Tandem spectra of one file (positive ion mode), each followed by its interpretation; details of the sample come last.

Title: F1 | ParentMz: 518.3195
459.2450 1.00 <C21H41NaO7P+ (C3H9N lost)>
104.1064 0.64 <C5H14NO+>
133.1004 0.62 <C10H13+>
134.1037 0.38
146.9809 0.27 <C2H5NaO4P+>
184.0722 0.21
313.2716 0.19 <C19H37O3+>
171.1005 0.19 <C9H15O3+>
518.3185 0.18 <C24H50NNaO7P+ (precursor)>
475.2099 0.16
149.0953 0.15 <C10H13O+>
172.1036 0.11
189.1109 0.11 <C9H17O4+>
153.0897 0.10 <C9H13O2+>
86.0957 0.10 <C5H12N+>
147.0793 0.08 <C10H11O+>
190.1142 0.08
135.1068 0.08
150.0982 0.07
111.0796 0.06 <C7H11O+>
173.1058 0.05
457.2002 0.05
Result: A weak lead: LPC 16:0, C24H50NO7P, [M+Na]+. Estimated probability 0.62. Retention 211 s. CE 27.

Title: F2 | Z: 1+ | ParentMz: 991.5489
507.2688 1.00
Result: Tentatively CCCc1ccc(C2OC(C(O)CO)C3OC(c4ccc(CCC)cc4)OC(CCC)C3O2)cc1 (C29H40O6, [2M+Na]+). Another ion of the same compound would help confirm this. Estimated probability 0.55. Retention 211 s. CE 27.

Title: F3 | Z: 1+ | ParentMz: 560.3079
133.1004 1.00 <C10H13+>
162.9549 0.17 <C2H5KO4P+>
501.2357 0.17 <C23H43KO7P+ (C3H9N lost)>
76.0752 0.14 <C3H10NO+>
171.1003 0.14 <C9H15O3+>
149.0951 0.13 <C10H13O+>
189.1105 0.10 <C9H17O4+>
560.3077 0.09 <C26H52KNO7P+ (precursor)>
153.0900 0.09 <C9H13O2+>
86.0958 0.07 <C5H12N+>
104.1064 0.06 <C5H14NO+>
147.0795 0.06 <C10H11O+>
134.1036 0.06
75.0993 0.06
Result: Probably LPC 18:1, C26H52NO7P, as [M+K]+. A better scan would help confirm this. Estimated probability 0.77. Retention 210 s. CE 27.

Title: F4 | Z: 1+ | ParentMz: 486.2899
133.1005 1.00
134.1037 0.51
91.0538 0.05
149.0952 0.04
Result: Tentatively CCCc1ccc(C2OC(C(O)CO)C3OC(c4ccc(CCC)cc4)OC(CCC)C3O2)cc1 (C29H40O6, [M+H]+). The selected precursor is its M+1 isotope peak. Estimated probability 0.61. Retention 207 s. CE 27.

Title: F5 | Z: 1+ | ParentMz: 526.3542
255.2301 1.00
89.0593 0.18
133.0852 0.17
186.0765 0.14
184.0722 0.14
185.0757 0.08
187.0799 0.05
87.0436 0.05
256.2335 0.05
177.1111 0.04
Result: Fragments with one fitting formula: 89.0593 C4H9O2+, 87.0436 C4H7O2+. Possible markers: 89.0593 (polyethylene glycol unit). No formula scored well. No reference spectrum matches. Retention 207 s. CE 27.

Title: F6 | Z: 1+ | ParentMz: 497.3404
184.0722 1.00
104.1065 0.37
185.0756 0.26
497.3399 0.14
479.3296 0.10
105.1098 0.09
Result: The ion is C24H51NO7P+. Class: Glycerophospholipids. The selected precursor is its M+1 isotope peak. Estimated probability 0.92. Retention 210 s. CE 27.

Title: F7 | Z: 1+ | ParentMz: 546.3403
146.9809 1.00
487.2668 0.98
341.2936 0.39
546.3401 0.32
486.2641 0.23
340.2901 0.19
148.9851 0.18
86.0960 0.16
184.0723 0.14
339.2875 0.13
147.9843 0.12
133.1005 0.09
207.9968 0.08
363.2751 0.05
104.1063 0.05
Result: Precursor loses C3H9N to 487.2668. Fragments with one fitting formula: 133.1005 C10H13+, 104.1063 C5H14NO+, 86.0960 C5H12N+. No formula scored well. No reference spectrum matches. Retention 209 s. CE 27.

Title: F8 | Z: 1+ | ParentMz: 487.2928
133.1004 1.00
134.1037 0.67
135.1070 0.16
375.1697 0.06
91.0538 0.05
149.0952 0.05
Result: Fragments with one fitting formula: 133.1004 C10H13+, 91.0538 C7H7+. No formula scored well. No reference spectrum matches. Retention 208 s. CE 27.

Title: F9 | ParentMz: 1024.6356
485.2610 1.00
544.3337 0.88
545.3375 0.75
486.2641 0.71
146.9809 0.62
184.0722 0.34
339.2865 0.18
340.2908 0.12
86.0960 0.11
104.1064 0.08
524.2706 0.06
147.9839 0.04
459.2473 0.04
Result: Fragments with one fitting formula: 104.1064 C5H14NO+, 86.0960 C5H12N+. No formula scored well. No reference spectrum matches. Retention 207 s. CE 27.

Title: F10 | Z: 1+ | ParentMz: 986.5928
133.1007 1.00 <C10H13+>
189.1114 0.23 <C9H17O4+>
171.1009 0.21 <C9H15O3+>
149.0955 0.21 <C10H13O+>
485.2880 0.08 <C29H41O6+>
153.0904 0.07 <C9H13O2+>
337.1996 0.07 <C19H29O5+>
91.0540 0.06 <C7H7+ benzyl/tropylium>
111.0801 0.04 <C7H11O+>
Result: [2M+NH4]+ of C29H40O6, probably CCCc1ccc(C2OC(C(O)CO)C3OC(c4ccc(CCC)cc4)OC(CCC)C3O2)cc1. Another ion of the same compound would help confirm this. Estimated probability 0.71. Retention 212 s. CE 27.

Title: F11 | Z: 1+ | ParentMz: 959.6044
339.2870 1.00 <C21H39O3+>
Result: Tentative composition C46H93N2O14P2+. Class: Glycerophospholipids. Estimated probability 0.80. Retention 209 s. CE 27.

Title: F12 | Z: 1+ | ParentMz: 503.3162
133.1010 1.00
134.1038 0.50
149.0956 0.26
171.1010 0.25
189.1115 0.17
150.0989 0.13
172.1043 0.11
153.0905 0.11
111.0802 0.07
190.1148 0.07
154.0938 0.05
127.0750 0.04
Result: [M+NH4]+ of C29H40O6, probably CCCc1ccc(C2OC(C(O)CO)C3OC(c4ccc(CCC)cc4)OC(CCC)C3O2)cc1. The selected precursor is its M+1 isotope peak. Estimated probability 0.75. Retention 212 s. CE 27.

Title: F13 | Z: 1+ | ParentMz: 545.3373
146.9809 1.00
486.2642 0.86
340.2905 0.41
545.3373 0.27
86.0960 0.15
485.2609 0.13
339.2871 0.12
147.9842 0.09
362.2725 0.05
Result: Lipid LPC 18:1 (C26H52NO7P, [M+Na]+); chains and positions are not fixed. The selected precursor is its M+1 isotope peak. Estimated probability 0.91. Retention 208 s. CE 27.

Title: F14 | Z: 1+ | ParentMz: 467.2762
133.1004 1.00 <C10H13+>
147.0796 0.08 <C10H11O+>
91.0538 0.05 <C7H7+>
Result: Tentative composition C29H39O5+. Estimated probability 0.54. Retention 212 s. CE 27.
Candidates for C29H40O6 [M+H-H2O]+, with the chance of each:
0.23 CCCc1ccc(C2OC(C(O)CO)C3OC(c4ccc(CCC)cc4)OC(CCC)C3O2)cc1
0.77 other

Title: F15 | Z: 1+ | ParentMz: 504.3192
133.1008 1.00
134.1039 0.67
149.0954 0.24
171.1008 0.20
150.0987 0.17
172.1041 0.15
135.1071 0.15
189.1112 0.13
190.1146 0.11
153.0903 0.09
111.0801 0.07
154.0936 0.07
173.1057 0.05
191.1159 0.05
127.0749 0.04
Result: Tentatively CCCc1ccc(C2OC(C(O)CO)C3OC(c4ccc(CCC)cc4)OC(CCC)C3O2)cc1 (C29H40O6, [M+NH4]+). The selected precursor is its M+2 isotope peak. Estimated probability 0.65. Retention 212 s. CE 27.

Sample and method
Organism: Helicoverpa armigera
Instrument: Thermo Fusion Tribrid Orbitrap
Study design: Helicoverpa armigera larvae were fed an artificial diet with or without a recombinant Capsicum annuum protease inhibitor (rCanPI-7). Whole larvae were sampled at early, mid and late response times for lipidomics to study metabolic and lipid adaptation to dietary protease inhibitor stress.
Time: mid response (12-24 h)
Material: whole larvae
Treatment: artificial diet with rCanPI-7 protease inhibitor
Method: positive mode
Medium: artificial diet
Title: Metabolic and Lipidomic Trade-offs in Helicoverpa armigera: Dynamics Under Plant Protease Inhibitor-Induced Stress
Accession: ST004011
